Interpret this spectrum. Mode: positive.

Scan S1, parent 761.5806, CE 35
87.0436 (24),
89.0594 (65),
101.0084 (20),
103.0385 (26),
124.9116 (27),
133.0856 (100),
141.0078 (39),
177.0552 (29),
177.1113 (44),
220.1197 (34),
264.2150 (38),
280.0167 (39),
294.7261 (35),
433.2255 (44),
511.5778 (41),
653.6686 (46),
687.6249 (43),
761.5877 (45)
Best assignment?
Small ions: 103.0385 C4H7O3+, 89.0594 C4H9O2+, 87.0436 C4H7O2+. Often a marker: 89.0594 (polyethylene glycol unit); isomers are possible. The spectrum may be mixed. RT 4 s.

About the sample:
Organism or sample type: Homo sapiens
Mass spectrometer: Obitrap ID-X Tribrid
Run details: material: tibial bone; decomposition stage: Fresh; method: reversed-phase C18, positive ESI, lipidomics; time: 2-10 days (fresh, pre-placement); clinical group: deceased body donor
Study: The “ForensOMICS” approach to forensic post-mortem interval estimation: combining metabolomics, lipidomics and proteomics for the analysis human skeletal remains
